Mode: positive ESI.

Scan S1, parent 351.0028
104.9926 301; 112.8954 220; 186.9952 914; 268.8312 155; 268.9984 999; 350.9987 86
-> Reads as salt cluster ion (C8H12O8Na5+). tR 0.4 min.

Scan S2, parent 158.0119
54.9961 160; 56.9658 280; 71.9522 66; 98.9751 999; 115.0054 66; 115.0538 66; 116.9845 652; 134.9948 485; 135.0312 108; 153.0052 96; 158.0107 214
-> Reads as calcium adduct ion (CaC4H8NO3+). tR 0.1 min.

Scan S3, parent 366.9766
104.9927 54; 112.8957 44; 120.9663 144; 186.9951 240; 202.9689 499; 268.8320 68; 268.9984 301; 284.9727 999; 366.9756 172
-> Reads as inorganic or metal-containing ion. tR 0.4 min.

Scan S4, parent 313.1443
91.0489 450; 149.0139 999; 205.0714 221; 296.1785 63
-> Ion formula probably C19H21O4+. Some main peaks are unassigned, so the spectrum may be mixed. tR 0.2 min.

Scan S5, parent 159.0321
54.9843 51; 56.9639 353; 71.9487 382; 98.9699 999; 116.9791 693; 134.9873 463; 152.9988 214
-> Reads as inorganic or metal-containing ion. tR 0.2 min.

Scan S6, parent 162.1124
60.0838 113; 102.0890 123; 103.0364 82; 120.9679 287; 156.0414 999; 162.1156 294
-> Ion formula probably C7H16NO3+. This scan alone may not settle the call. Some main peaks are unassigned, so the spectrum may be mixed. tR 0.4 min.

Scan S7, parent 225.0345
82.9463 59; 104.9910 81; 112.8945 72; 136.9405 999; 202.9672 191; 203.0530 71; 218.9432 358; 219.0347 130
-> Reads as inorganic or metal-containing ion. tR 0.4 min.

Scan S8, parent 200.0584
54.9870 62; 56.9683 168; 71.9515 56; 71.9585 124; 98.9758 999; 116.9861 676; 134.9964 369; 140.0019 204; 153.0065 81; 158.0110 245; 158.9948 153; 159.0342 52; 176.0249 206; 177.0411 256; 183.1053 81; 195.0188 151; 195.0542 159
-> Reads as calcium adduct ion (CaC7H14NO3+). tR 0.1 min.

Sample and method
Species: Mus musculus
This injection: time: 10 months; treatment: maternal control diet, no BPA; material: plasma
Project: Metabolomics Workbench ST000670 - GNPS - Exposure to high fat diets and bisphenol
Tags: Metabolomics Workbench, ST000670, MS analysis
